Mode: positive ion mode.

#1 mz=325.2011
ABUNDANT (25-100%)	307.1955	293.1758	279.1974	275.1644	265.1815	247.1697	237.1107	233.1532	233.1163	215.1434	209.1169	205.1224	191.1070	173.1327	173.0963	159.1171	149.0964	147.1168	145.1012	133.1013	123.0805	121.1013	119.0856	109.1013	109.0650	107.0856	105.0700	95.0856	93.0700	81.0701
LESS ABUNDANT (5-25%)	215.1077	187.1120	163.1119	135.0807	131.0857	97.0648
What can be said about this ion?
Likely formula C18H28O5 ([M+H]+, ion C18H29O5+). tR 9.9 min.
Peaks:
- 81.0701 C6H9+
- 93.0700 C7H9+
- 95.0856 C7H11+
- 97.0648 C6H9O+
- 105.0700 C8H9+
- 107.0856 C8H11+
- 109.0650 C7H9O+
- 109.1013 C8H13+
- 119.0856 C9H11+
- 121.1013 C9H13+
- 123.0805 C8H11O+
- 131.0857 C10H11+
- 133.1013 C10H13+
- 135.0807 C9H11O+
- 145.1012 C11H13+
- 147.1168 C11H15+
- 149.0964 C10H13O+
- 159.1171 C12H15+
- 163.1119 C11H15O+
- 173.0963 C12H13O+
- 173.1327 C13H17+
- 191.1070 C12H15O2+
- 205.1224 C13H17O2+
- 209.1169 C12H17O3+
- 215.1434 C15H19O+
- 233.1532 C15H21O2+ (loss of C3H8O3)
- 247.1697 C16H23O2+ (loss of C2H6O3)
- 275.1644 C17H23O3+ (loss of CH6O2)
- 293.1758 C17H25O4+ (loss of CH4O)

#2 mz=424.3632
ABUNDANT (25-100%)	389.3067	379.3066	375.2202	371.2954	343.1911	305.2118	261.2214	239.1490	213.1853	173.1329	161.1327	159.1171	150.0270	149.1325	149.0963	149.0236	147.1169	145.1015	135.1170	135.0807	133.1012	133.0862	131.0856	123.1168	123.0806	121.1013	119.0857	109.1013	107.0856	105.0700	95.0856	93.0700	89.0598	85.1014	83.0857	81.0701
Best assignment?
Tentatively Laureth-5, CCCCCCCCCCCCOCCOCCOCCOCCOCCO or a related isomer (C22H46O6, [M+NH4]+). Likely class: Organooxygen compounds. This scan alone may not settle the call. tR 10.5 min.
Ranked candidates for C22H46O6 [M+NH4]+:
- Laureth-5, CCCCCCCCCCCCOCCOCCOCCOCCOCCO (0.69)
- CCCCCCC(C)CCCCOCCOCCOCCOCCOCCO (0.04)
- CCCCCCCC(C)CCCOCCOCCOCCOCCOCCO (0.03)
- CCCCCCCCC(C)CCOCCOCCOCCOCCOCCO (0.03)
- other (0.21)
Peaks:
- 81.0701 C6H9+
- 83.0857 C6H11+
- 85.1014 C6H13+
- 93.0700 C7H9+
- 95.0856 C7H11+
- 105.0700 C8H9+
- 107.0856 C8H11+
- 109.1013 C8H13+
- 119.0857 C9H11+
- 121.1013 C9H13+
- 123.0806 C8H11O+
- 123.1168 C9H15+
- 131.0856 C10H11+
- 133.1012 C10H13+
- 135.0807 C9H11O+
- 135.1170 C10H15+
- 145.1015 C11H13+
- 147.1169 C11H15+
- 149.0963 C10H13O+
- 149.1325 C11H17+
- 159.1171 C12H15+
- 161.1327 C12H17+
- 173.1329 C13H17+
- 213.1853 C13H25O2+
- 239.1490 C10H23O6+
- 379.3066 C20H43O6+ (loss of C2H7N)

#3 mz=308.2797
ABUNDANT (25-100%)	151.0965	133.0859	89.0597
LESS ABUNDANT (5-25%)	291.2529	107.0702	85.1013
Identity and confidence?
Tentatively 2-[2-(2-decoxyethoxy)ethoxy]ethanol, CCCCCCCCCCOCCOCCOCCO or a related isomer (C16H34O4, [M+NH4]+). tR 10.4 min.
Ranked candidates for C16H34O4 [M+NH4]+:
- 2-[2-(2-decoxyethoxy)ethoxy]ethanol, CCCCCCCCCCOCCOCCOCCO (0.56)
- 2-[2-[2-(8-methylnonoxy)ethoxy]ethoxy]ethanol, CC(C)CCCCCCCOCCOCCOCCO (0.11)
- other (0.33)
Peaks:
- 85.1013 C6H13+
- 107.0702 C4H11O3+
- 151.0965 C6H15O4+
- 291.2529 C16H35O4+ (loss of NH3)

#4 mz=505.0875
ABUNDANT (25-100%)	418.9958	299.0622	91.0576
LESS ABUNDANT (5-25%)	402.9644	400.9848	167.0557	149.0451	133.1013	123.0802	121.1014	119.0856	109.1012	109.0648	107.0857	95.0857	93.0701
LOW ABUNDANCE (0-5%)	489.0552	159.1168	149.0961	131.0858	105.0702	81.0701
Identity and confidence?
Small ions: 149.0451 C5H9O5+, 133.1013 C10H13+, 123.0802 C8H11O+, 121.1014 C9H13+, 119.0856 C9H11+, 109.1012 C8H13+, 109.0648 C7H9O+, 107.0857 C8H11+, 95.0857 C7H11+, 93.0701 C7H9+. Formula: undetermined. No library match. tR 10.2 min.

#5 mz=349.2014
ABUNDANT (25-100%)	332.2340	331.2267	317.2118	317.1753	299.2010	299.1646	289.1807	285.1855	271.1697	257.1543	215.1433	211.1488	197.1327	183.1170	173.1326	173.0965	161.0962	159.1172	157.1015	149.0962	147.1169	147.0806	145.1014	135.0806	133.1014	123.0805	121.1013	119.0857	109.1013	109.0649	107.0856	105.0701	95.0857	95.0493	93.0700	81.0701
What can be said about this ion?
Likely formula C20H28O5 ([M+H]+, ion C20H29O5+). tR 10.2 min.
Peaks:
- 81.0701 C6H9+
- 93.0700 C7H9+
- 95.0493 C6H7O+
- 95.0857 C7H11+
- 105.0701 C8H9+
- 107.0856 C8H11+
- 109.0649 C7H9O+
- 109.1013 C8H13+
- 119.0857 C9H11+
- 121.1013 C9H13+
- 123.0805 C8H11O+
- 133.1014 C10H13+
- 135.0806 C9H11O+
- 145.1014 C11H13+
- 147.0806 C10H11O+
- 147.1169 C11H15+
- 149.0962 C10H13O+
- 157.1015 C12H13+
- 159.1172 C12H15+
- 161.0962 C11H13O+
- 173.0965 C12H13O+
- 173.1326 C13H17+
- 183.1170 C14H15+
- 197.1327 C15H17+
- 211.1488 C16H19+
- 215.1433 C15H19O+
- 257.1543 C17H21O2+ (loss of C3H8O3)
- 271.1697 C18H23O2+ (loss of C2H6O3)
- 285.1855 C19H25O2+ (loss of CH2O2 + H2O)
- 289.1807 C18H25O3+ (loss of C2H4O2)
- 299.1646 C19H23O3+ (loss of CH6O2)
- 317.1753 C19H25O4+ (loss of CH4O)

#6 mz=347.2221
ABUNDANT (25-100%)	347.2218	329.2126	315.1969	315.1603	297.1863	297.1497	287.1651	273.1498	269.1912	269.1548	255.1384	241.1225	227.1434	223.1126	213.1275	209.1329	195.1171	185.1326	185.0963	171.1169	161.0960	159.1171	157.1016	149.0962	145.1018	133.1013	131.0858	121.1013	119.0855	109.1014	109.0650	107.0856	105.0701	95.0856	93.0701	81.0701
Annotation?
Ion formula C21H31O4+; adduct and structure open. tR 10.0 min.
Peaks:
- 81.0701 C6H9+
- 93.0701 C7H9+
- 95.0856 C7H11+
- 105.0701 C8H9+
- 107.0856 C8H11+
- 109.0650 C7H9O+
- 109.1014 C8H13+
- 119.0855 C9H11+
- 121.1013 C9H13+
- 131.0858 C10H11+
- 133.1013 C10H13+
- 145.1018 C11H13+
- 149.0962 C10H13O+
- 157.1016 C12H13+
- 159.1171 C12H15+
- 161.0960 C11H13O+
- 171.1169 C13H15+
- 185.0963 C13H13O+
- 185.1326 C14H17+
- 213.1275 C15H17O+
- 227.1434 C16H19O+
- 269.1548 C18H21O2+ (loss of C3H10O2)
- 269.1912 C19H25O+ (loss of C2H6O3)
- 287.1651 C18H23O3+ (loss of C3H8O)
- 315.1969 C20H27O3+ (loss of CH4O)
- 329.2126 C21H29O3+ (loss of H2O)
- 347.2218 C21H31O4+ (precursor)

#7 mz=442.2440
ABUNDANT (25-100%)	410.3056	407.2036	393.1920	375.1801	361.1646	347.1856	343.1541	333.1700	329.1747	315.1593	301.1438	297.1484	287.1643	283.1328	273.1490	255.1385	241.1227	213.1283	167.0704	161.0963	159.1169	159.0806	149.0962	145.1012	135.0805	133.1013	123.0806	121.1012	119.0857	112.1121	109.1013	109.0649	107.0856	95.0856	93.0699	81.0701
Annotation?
Ion formula C22H36NO8+; adduct and structure open. tR 9.6 min.
Peaks:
- 81.0701 C6H9+
- 93.0699 C7H9+
- 95.0856 C7H11+
- 107.0856 C8H11+
- 109.0649 C7H9O+
- 109.1013 C8H13+
- 119.0857 C9H11+
- 121.1012 C9H13+
- 123.0806 C8H11O+
- 133.1013 C10H13+
- 135.0805 C9H11O+
- 145.1012 C11H13+
- 149.0962 C10H13O+
- 159.0806 C11H11O+
- 159.1169 C12H15+
- 161.0963 C11H13O+
- 167.0704 C9H11O3+
- 213.1283 C15H17O+
- 241.1227 C16H17O2+
- 297.1484 C19H21O3+
- 315.1593 C19H23O4+
- 329.1747 C20H25O4+
- 333.1700 C19H25O5+
- 343.1541 C20H23O5+ (loss of C2H13NO3)
- 347.1856 C20H27O5+ (loss of C2H9NO3)
- 361.1646 C20H25O6+ (loss of C2H11NO2)
- 375.1801 C21H27O6+ (loss of CH9NO2)
- 393.1920 C21H29O7+ (loss of CH7NO)

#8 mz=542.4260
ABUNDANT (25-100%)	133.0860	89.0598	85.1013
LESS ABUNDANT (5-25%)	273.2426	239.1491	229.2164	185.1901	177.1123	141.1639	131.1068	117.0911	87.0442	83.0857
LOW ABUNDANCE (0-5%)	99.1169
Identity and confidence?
Tentatively CCCCCCCCCCCOCCOCCOCCOCCOCCOCCOCCOCCO or a related isomer (C27H56O9, [M+NH4]+). Likely class: Organooxygen compounds. tR 10.6 min.
Peaks:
- 83.0857 C6H11+
- 85.1013 C6H13+
- 87.0442 C4H7O2+
- 89.0598 C4H9O2+
- 99.1169 C7H15+
- 117.0911 C6H13O2+
- 131.1068 C7H15O2+
- 133.0860 C6H13O3+
- 141.1639 C10H21+
- 177.1123 C8H17O4+
- 185.1901 C12H25O+
- 229.2164 C14H29O2+
- 239.1491 C10H23O6+
- 273.2426 C16H33O3+

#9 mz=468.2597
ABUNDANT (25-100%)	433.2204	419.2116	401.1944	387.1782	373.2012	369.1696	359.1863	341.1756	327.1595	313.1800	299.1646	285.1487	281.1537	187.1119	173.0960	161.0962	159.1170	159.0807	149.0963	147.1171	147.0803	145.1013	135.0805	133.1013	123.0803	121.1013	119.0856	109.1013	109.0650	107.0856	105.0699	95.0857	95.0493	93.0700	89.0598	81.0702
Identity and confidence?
Likely formula C24H34O8 ([M+NH4]+, ion C24H38NO8+). tR 9.6 min.
Peaks:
- 81.0702 C6H9+
- 89.0598 C4H9O2+
- 93.0700 C7H9+
- 95.0493 C6H7O+
- 95.0857 C7H11+
- 105.0699 C8H9+
- 107.0856 C8H11+
- 109.0650 C7H9O+
- 109.1013 C8H13+
- 119.0856 C9H11+
- 121.1013 C9H13+
- 123.0803 C8H11O+
- 133.1013 C10H13+
- 135.0805 C9H11O+
- 145.1013 C11H13+
- 147.0803 C10H11O+
- 147.1171 C11H15+
- 149.0963 C10H13O+
- 159.0807 C11H11O+
- 159.1170 C12H15+
- 161.0962 C11H13O+
- 173.0960 C12H13O+
- 187.1119 C13H15O+
- 341.1756 C21H25O4+
- 359.1863 C21H27O5+
- 369.1696 C22H25O5+ (loss of C2H13NO3)
- 373.2012 C22H29O5+ (loss of C2H9NO3)

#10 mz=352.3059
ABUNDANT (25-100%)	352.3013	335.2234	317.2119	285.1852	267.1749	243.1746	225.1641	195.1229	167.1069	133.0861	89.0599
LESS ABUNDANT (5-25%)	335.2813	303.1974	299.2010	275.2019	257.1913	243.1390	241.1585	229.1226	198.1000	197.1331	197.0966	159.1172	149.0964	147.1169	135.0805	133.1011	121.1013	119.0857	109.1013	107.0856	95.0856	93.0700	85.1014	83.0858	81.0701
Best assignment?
Likely formula C18H38O5 ([M+NH4]+, ion C18H42NO5+). tR 10.4 min.

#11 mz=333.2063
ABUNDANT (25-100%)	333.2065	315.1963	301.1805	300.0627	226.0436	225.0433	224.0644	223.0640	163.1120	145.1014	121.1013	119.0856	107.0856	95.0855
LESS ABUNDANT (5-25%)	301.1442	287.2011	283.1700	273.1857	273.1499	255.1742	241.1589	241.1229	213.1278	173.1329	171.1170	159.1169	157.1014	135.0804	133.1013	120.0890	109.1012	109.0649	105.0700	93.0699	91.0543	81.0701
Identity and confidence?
Likely formula C20H28O4 ([M+H]+, ion C20H29O4+). tR 10.0 min.
Peaks:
- 81.0701 C6H9+
- 91.0543 C7H7+
- 93.0699 C7H9+
- 95.0855 C7H11+
- 105.0700 C8H9+
- 107.0856 C8H11+
- 109.0649 C7H9O+
- 109.1012 C8H13+
- 119.0856 C9H11+
- 121.1013 C9H13+
- 133.1013 C10H13+
- 135.0804 C9H11O+
- 145.1014 C11H13+
- 157.1014 C12H13+
- 159.1169 C12H15+
- 163.1120 C11H15O+
- 171.1170 C13H15+
- 173.1329 C13H17+
- 213.1278 C15H17O+
- 241.1589 C17H21O+ (loss of C3H8O3)
- 255.1742 C18H23O+ (loss of C2H6O3)
- 273.1857 C18H25O2+ (loss of C2H4O2)
- 283.1700 C19H23O2+ (loss of CH6O2)
- 287.2011 C19H27O2+ (loss of CH2O2)
- 301.1805 C19H25O3+ (loss of CH4O)
- 315.1963 C20H27O3+ (loss of H2O)
- 333.2065 C20H29O4+ (precursor)

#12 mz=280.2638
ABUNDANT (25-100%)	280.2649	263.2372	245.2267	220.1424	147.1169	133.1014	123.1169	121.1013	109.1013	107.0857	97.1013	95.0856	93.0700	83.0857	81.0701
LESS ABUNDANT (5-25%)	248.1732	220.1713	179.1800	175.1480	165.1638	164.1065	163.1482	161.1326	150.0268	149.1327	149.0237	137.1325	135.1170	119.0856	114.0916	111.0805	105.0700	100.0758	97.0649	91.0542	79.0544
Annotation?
Likely the lipid FA 18:2 amide (C18H33NO, [M+H]+). tR 10.2 min.
Peaks:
- 79.0544 C6H7+
- 81.0701 C6H9+
- 83.0857 C6H11+
- 91.0542 C7H7+
- 93.0700 C7H9+
- 95.0856 C7H11+
- 97.0649 C6H9O+
- 97.1013 C7H13+
- 100.0758 C5H10NO+
- 105.0700 C8H9+
- 107.0857 C8H11+
- 109.1013 C8H13+
- 111.0805 C7H11O+
- 114.0916 C6H12NO+
- 119.0856 C9H11+
- 121.1013 C9H13+
- 123.1169 C9H15+
- 133.1014 C10H13+
- 135.1170 C10H15+
- 137.1325 C10H17+
- 147.1169 C11H15+
- 149.1327 C11H17+
- 163.1482 C12H19+
- 165.1638 C12H21+
- 179.1800 C13H23+
- 245.2267 C18H29+ (loss of H2O + NH3)
- 263.2372 C18H31O+ (loss of NH3)
- 280.2649 C18H34NO+ (precursor)

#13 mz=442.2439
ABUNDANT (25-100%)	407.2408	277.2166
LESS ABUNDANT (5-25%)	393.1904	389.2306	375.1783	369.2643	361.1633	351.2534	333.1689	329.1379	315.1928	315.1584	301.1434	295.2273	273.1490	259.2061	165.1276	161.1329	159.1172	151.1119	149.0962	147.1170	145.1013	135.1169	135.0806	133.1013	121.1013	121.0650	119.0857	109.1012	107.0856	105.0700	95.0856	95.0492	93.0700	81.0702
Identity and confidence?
Ion formula probably C22H36NO8+. tR 9.8 min.
Peaks:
- 81.0702 C6H9+
- 93.0700 C7H9+
- 95.0492 C6H7O+
- 95.0856 C7H11+
- 105.0700 C8H9+
- 107.0856 C8H11+
- 109.1012 C8H13+
- 119.0857 C9H11+
- 121.0650 C8H9O+
- 121.1013 C9H13+
- 133.1013 C10H13+
- 135.0806 C9H11O+
- 135.1169 C10H15+
- 145.1013 C11H13+
- 147.1170 C11H15+
- 149.0962 C10H13O+
- 151.1119 C10H15O+
- 159.1172 C12H15+
- 161.1329 C12H17+
- 165.1276 C11H17O+
- 259.2061 C18H27O+
- 277.2166 C18H29O2+
- 295.2273 C18H31O3+
- 315.1584 C19H23O4+
- 329.1379 C19H21O5+
- 333.1689 C19H25O5+
- 351.2534 C21H35O4+ (loss of CHNO4)
- 393.1904 C21H29O7+ (loss of CH7NO)

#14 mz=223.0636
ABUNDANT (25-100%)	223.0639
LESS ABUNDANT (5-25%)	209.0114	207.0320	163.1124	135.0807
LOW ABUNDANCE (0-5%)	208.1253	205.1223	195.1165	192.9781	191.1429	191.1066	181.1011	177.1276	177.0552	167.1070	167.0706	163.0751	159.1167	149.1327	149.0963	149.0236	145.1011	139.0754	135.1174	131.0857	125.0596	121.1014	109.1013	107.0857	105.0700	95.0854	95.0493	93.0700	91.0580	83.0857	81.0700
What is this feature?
Small ions: 135.0807 C9H11O+, 131.0857 C10H11+, 107.0857 C8H11+, 105.0700 C8H9+, 95.0854 C7H11+, 95.0493 C6H7O+, 93.0700 C7H9+, 83.0857 C6H11+, 81.0700 C6H9+. Formula: undetermined. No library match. tR 10.6 min.

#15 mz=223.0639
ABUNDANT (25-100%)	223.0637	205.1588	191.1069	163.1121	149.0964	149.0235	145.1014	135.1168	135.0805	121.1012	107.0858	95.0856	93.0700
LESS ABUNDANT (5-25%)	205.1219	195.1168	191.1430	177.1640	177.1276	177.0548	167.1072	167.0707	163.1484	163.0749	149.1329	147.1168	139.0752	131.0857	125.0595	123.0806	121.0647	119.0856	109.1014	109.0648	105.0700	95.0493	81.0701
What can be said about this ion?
Small ions: 135.0805 C9H11O+, 131.0857 C10H11+, 121.0647 C8H9O+, 119.0856 C9H11+, 109.0648 C7H9O+, 107.0858 C8H11+, 105.0700 C8H9+, 95.0856 C7H11+, 95.0493 C6H7O+, 93.0700 C7H9+, 81.0701 C6H9+. Formula: undetermined. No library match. tR 10.1 min.

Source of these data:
Source given for the study: environmental samples
Instrument: Q Exactive
Study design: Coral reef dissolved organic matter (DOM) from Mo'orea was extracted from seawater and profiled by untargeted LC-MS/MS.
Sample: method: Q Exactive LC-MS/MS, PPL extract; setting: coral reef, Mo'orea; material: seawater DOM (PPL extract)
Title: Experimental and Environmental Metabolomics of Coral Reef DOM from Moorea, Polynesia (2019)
